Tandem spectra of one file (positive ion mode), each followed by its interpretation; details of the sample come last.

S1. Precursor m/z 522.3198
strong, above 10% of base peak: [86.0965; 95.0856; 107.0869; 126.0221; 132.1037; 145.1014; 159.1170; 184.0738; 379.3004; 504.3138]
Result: Low-mass fragments fit 159.1170 C12H15+, 145.1014 C11H13+, 95.0856 C7H11+, 86.0965 C5H12N+. Retention time: 4.3 min.

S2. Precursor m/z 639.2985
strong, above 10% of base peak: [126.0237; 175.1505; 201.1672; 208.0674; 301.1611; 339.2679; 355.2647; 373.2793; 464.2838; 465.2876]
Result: Unknown. Retention time: 4.3 min.

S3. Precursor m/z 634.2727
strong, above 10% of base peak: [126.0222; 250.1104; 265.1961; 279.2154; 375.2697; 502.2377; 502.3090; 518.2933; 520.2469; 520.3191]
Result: Unassigned. Retention time: 4.2 min.

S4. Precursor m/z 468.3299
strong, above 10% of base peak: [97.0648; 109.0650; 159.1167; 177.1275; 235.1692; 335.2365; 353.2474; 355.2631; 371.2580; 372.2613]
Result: Tentative composition C26H46NO6+. (p = 0.70). Retention time: 4.2 min.
Peaks: 371.2580: C24H35O3+; 355.2631: C24H35O2+; 353.2474: C24H33O2+; 335.2365: C24H31O+; 235.1692: C15H23O2+; 177.1275: C12H17O+; 159.1167: C12H15+; 109.0650: C7H9O+; 97.0648: C6H9O+

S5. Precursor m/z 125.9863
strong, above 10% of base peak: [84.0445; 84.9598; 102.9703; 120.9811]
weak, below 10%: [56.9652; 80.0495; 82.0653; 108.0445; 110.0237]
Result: Likely calcium adduct ion: CaC3H4NO2+. (p = 0.65). Retention time: 4.2 min.

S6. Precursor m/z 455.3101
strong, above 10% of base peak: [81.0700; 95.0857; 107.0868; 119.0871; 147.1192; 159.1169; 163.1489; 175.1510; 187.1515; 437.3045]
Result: Low-mass fragments fit 163.1489 C12H19+, 159.1169 C12H15+, 95.0857 C7H11+, 81.0700 C6H9+. Retention time: 4.4 min.

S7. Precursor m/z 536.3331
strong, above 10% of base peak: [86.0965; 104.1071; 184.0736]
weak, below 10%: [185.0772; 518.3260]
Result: A weak lead: LPC 18:2;O, C26H50NO8P, [M+H]+. (p = 0.93). Retention time: 4.3 min.
Peaks: 518.3260: C26H49NO7P+; 184.0736: C5H15NO4P+; 104.1071: C5H14NO+; 86.0965: C5H12N+

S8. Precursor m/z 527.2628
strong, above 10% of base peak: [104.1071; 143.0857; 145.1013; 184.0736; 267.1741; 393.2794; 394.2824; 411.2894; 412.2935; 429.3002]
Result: Low-mass fragments fit 145.1013 C11H13+, 143.0857 C11H11+, 104.1071 C5H14NO+. Commonly read as 104.1071 (choline), though other structures fit. Retention time: 4.3 min.

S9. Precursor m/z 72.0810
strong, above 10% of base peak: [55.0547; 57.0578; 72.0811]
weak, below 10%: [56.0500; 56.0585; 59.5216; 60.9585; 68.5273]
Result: C4H10N+; most likely C4H9N as [M+H]+. No structure assigned. (p = 0.86). Retention time: 4.4 min.
Peaks: 72.0811: C4H10N+ (precursor); 56.0500: C3H6N+; 55.0547: C4H7+

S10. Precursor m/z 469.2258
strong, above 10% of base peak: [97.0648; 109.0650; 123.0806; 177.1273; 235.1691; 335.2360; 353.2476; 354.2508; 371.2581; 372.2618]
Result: C24H37O7S+; most likely C24H36O7S as [M+H]+. No structure assigned. Likely class: Steroids and steroid derivatives. (p = 0.89). Retention time: 4.2 min.
Peaks: 371.2581: C24H35O3+; 235.1691: C15H23O2+; 177.1273: C12H17O+; 123.0806: C8H11O+; 109.0650: C7H9O+; 97.0648: C6H9O+

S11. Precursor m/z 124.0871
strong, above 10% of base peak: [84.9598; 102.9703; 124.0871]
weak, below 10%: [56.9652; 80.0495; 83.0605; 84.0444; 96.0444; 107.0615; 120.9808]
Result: Composition C6H10N3+; not identified further. Possibly formed in the source. Retention time: 4.4 min.

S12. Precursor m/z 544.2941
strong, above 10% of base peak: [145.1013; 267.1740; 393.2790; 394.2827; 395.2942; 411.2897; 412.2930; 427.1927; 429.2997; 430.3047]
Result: Composition C27H46NO8S+; not identified further. Retention time: 4.3 min.

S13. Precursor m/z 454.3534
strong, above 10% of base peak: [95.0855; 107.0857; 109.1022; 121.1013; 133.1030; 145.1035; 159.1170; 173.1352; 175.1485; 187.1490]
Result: Tentative composition C26H48NO5+. Retention time: 4.3 min.

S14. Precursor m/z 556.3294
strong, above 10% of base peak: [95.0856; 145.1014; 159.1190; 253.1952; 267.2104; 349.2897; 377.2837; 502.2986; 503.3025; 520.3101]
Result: C29H50NO7S+; most likely C29H49NO7S as [M+H]+. No structure assigned. Likely class: Steroids and steroid derivatives. (p = 0.86). Retention time: 4.2 min.
Peaks: 520.3101: C29H46NO5S+; 502.2986: C29H44NO4S+; 377.2837: C27H37O+; 349.2897: C26H37+; 267.2104: C20H27+; 253.1952: C19H25+; 145.1014: C11H13+; 95.0856: C7H11+

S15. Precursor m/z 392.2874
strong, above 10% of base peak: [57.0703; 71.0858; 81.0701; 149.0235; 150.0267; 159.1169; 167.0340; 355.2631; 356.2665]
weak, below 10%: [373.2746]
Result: Composition C24H39O4+; not identified further. Likely class: Steroids and steroid derivatives. What was isolated is the M+1 isotope of that ion. (p = 0.97). Retention time: 4.3 min.

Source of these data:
Sample origin: Mus musculus
Instrument: Q-Exactive
Preparation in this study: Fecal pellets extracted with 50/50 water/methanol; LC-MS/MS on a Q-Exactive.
Time: collection 14
Cage: 1
Genotype: LDLR knockout
Treatment: intermittent hypoxia (IHH)
Medium: high-fat diet
Dose: 8 weeks
Latitude and longitude as deposited: 32.84 N, 117.26 W
Setting: In chamber
Extract: 50/50 water/methanol
Material: feces
Dataset: Mouse Fecal Metabolites
